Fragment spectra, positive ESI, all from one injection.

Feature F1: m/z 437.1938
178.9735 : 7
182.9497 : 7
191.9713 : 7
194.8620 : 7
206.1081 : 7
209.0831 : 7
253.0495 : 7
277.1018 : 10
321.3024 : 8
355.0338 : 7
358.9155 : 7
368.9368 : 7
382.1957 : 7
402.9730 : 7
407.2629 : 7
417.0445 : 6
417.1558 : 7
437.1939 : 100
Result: Tentative composition C24H30NaO6+. Elutes at 429 s.

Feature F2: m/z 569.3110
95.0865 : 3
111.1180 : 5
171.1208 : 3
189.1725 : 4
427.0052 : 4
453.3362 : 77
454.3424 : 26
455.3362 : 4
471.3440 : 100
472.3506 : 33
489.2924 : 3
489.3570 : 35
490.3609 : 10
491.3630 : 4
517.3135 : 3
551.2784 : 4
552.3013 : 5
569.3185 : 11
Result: Ion C28H50NaO8S+, likely [M+Na]+ of C28H50O8S; structure open. Elutes at 405 s.

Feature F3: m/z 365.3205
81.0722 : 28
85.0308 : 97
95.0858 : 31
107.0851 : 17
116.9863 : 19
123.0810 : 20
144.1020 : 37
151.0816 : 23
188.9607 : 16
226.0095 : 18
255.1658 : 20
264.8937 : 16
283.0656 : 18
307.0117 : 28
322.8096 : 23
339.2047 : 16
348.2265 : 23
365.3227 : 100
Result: Tentative composition C27H41+. This scan alone may not settle the call. Much of the strong signal is not assigned to this ion. Elutes at 428 s.

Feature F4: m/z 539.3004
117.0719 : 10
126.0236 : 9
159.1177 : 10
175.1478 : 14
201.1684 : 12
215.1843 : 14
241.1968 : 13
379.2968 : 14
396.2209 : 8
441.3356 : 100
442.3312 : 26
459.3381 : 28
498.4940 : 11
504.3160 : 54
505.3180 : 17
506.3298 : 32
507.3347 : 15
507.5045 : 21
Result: Ion C27H48NaO7S+, likely [M+Na]+ of C27H48O7S; structure open. Likely class: Steroids and steroid derivatives. This scan alone may not settle the call. Elutes at 426 s.
Peak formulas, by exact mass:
  159.1177: C12H15+
  201.1684: C12H25S+
  215.1843: C13H27S+
  241.1968: C18H25+
  441.3356: C27H46NaO3+ (H2O4S lost)

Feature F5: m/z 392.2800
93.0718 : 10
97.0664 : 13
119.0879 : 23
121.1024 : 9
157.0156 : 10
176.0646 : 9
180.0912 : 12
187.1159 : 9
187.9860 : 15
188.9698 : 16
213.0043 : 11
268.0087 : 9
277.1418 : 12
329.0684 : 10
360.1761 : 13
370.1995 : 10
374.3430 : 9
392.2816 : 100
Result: Tentative composition C23H38NO4+. This scan alone may not settle the call. Elutes at 431 s.

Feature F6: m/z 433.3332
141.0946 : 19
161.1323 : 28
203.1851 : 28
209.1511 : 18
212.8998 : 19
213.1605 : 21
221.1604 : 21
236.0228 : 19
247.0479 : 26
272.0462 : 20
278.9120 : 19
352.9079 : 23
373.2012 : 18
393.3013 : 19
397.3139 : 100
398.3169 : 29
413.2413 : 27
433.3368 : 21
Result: The ion is C27H45O4+. This scan alone may not settle the call. Much of the strong signal is not assigned to this ion. Elutes at 418 s.

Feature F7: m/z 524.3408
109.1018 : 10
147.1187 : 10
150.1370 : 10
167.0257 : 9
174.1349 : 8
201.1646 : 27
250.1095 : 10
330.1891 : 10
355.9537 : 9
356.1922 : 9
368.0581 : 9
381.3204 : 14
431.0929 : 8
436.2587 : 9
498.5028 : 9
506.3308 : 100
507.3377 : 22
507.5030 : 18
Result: Ion C29H50NO5S+, likely [M+H]+ of C29H49NO5S; structure open. Elutes at 432 s.
Peak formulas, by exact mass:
  109.1018: C8H13+
  147.1187: C11H15+
  201.1646: C15H21+
  250.1095: C13H16NO4+
  356.1922: C18H30NO4S+ (C11H20O lost)
  381.3204: C24H45OS+ (C5H5NO4 lost)
  506.3308: C29H48NO4S+ (H2O lost)

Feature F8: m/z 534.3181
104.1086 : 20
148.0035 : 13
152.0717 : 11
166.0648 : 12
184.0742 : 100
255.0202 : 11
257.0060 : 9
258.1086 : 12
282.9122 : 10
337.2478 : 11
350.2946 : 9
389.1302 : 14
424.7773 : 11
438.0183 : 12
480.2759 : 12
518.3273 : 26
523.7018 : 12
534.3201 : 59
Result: Tentative composition C26H49NO8P+. Elutes at 419 s.

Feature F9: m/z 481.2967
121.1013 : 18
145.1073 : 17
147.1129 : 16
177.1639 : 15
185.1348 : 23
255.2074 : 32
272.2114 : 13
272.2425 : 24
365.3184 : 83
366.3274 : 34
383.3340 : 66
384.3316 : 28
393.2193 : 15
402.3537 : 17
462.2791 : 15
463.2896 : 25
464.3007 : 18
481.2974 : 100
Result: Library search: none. No formula scored well. Neutral losses: H2O to 463.2896. Elutes at 427 s.

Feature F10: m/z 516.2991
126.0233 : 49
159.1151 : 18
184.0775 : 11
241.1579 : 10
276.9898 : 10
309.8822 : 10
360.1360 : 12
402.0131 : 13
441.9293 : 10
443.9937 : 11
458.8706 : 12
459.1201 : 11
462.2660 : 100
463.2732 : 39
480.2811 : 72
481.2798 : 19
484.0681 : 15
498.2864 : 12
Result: Ion C26H46NO7S+, likely [M+H]+ of C26H45NO7S; structure open. Likely class: Steroids and steroid derivatives. Elutes at 409 s.
Candidates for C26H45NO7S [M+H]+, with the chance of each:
  taurohyocholic acid, CC(CCC(=O)NCCS(=O)(=O)O)C1CCC2C3C(O)C(O)C4CC(O)CCC4(C)C3CCC12C, p=0.14
  CC(CCC(=O)NCCS(=O)(=O)O)C1CCC2C3(O)CCC4CC(O)CCC4(C)C3CC(O)C12C, p=0.06
  none of these, p=0.80
Peak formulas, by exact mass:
  126.0233: C2H8NO3S+
  184.0775: C12H10NO+
  463.2732: C23H43O7S+ (C3H3N lost)
  480.2811: C26H42NO5S+ (2 H2O lost)

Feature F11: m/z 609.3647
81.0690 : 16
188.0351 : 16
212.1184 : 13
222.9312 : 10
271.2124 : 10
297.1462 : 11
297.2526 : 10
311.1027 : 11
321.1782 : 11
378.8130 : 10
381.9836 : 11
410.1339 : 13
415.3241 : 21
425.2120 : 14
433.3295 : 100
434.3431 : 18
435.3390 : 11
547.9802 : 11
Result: Tentative composition C33H53O10+. This scan alone may not settle the call. Elutes at 412 s.

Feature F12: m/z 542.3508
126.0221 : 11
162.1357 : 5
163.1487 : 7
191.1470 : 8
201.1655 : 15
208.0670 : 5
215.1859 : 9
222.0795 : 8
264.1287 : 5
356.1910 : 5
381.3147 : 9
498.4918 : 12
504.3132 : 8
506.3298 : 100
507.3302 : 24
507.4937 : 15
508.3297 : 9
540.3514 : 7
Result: Ion C29H52NO6S+, likely [M+H]+ of C29H51NO6S; structure open. Elutes at 432 s.

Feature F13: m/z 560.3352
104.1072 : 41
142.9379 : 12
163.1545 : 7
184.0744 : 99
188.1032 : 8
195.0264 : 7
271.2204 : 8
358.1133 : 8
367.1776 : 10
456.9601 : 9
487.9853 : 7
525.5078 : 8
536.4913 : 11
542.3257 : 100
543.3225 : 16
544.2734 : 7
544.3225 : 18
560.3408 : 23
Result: Ion C28H51NO8P+, likely [M+H]+ of C28H50NO8P; structure open. Likely class: Glycerophospholipids. Elutes at 424 s.
Peak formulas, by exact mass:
  104.1072: C5H14NO+
  184.0744: C5H15NO4P+
  542.3257: C28H49NO7P+ (H2O lost)
  560.3408: C28H51NO8P+ precursor

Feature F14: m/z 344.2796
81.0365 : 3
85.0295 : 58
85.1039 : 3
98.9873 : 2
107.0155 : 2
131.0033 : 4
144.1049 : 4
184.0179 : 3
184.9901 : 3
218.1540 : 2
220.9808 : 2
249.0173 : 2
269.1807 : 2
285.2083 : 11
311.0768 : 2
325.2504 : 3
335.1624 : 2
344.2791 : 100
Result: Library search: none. Formula candidates: C19H38NO4+, score 0.14. Neutral losses: C3H9N to 285.2083. Elutes at 420 s.

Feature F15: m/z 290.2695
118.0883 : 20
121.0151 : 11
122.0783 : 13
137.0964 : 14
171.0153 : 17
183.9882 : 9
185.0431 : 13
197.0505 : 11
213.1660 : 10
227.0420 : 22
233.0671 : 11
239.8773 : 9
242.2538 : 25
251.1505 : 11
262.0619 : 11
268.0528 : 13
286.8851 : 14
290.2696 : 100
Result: Tentative composition C16H36NO3+. This scan alone may not settle the call. Much of the strong signal is not assigned to this ion. Elutes at 410 s.

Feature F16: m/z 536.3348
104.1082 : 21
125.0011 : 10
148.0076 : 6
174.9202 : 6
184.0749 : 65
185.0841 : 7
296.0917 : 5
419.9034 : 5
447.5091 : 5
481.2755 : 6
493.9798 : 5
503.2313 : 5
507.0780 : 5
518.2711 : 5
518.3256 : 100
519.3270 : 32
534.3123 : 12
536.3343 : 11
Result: Tentative composition C26H51NO8P+. Elutes at 408 s.
Peak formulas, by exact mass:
  104.1082: C5H14NO+
  125.0011: C2H6O4P+
  184.0749: C5H15NO4P+
  296.0917: C10H19NO7P+
  518.3256: C26H49NO7P+ (H2O lost)
  536.3343: C26H51NO8P+ precursor

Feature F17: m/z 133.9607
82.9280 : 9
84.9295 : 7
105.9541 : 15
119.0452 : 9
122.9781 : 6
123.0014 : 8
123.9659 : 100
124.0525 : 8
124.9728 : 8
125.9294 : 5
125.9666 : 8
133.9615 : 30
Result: Reads as inorganic or metal-containing ion. Elutes at 410 s.

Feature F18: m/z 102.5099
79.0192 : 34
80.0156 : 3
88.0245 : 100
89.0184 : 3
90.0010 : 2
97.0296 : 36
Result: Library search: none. No formula scored well. Elutes at 420 s.

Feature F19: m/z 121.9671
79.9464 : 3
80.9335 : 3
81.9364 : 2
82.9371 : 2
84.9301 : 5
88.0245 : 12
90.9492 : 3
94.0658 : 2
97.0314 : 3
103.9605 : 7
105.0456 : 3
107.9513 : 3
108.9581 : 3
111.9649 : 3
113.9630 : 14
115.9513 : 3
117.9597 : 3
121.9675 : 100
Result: Reads as inorganic or metal-containing ion. Elutes at 416 s.

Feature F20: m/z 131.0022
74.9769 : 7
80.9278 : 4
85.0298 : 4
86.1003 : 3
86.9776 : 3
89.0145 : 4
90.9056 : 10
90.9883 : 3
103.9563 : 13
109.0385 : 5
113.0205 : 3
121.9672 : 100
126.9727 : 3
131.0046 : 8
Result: Reads as inorganic or metal-containing ion. Elutes at 415 s.

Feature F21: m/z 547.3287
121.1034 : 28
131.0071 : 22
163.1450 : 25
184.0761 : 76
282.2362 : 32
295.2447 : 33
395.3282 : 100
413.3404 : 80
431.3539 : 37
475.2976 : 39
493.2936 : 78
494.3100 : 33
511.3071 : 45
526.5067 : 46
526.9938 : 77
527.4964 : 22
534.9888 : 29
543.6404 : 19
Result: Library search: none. No formula scored well. Elutes at 408 s.

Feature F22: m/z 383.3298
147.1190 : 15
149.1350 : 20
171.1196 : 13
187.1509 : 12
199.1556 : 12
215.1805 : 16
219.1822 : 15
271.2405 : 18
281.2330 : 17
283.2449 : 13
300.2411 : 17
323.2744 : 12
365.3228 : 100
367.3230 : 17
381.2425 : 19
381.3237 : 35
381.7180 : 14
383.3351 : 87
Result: Tentative composition C27H43O+. Possibly formed in the source. Elutes at 427 s.

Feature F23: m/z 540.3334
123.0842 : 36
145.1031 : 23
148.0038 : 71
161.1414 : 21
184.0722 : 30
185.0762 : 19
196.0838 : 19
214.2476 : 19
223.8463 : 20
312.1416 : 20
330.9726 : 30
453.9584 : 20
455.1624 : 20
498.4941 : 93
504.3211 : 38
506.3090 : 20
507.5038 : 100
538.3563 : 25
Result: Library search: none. No formula scored well. Elutes at 430 s.

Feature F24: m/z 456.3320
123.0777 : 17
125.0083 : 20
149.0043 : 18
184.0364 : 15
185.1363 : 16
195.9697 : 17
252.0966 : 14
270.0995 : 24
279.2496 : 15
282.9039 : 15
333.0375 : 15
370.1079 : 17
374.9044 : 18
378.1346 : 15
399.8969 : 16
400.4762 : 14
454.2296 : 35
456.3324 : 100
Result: Tentative composition C25H46NO6+. This scan alone may not settle the call. Much of the strong signal is not assigned to this ion. Elutes at 422 s.

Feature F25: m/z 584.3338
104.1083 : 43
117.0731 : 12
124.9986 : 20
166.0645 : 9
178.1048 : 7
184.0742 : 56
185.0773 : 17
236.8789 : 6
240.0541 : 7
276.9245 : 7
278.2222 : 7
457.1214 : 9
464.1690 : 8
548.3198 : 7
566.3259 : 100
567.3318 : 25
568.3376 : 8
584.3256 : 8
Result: Tentative composition C30H51NO8P+. This scan alone may not settle the call. Elutes at 424 s.
Peak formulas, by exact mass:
  104.1083: C5H14NO+
  166.0645: C5H13NO3P+
  184.0742: C5H15NO4P+
  548.3198: C30H47NO6P+ (2 H2O lost)
  566.3259: C30H49NO7P+ (H2O lost)

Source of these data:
Organism or sample type: Mus musculus
Mass spectrometer: maXis 4G
Study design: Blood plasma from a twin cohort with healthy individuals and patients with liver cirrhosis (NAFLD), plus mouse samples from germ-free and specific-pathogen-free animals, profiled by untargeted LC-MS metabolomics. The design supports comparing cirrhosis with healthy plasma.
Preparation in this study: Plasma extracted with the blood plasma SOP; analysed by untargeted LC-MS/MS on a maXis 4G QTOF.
Group: germ-free mouse
Title: Nobel twin study blood plasma
Accession: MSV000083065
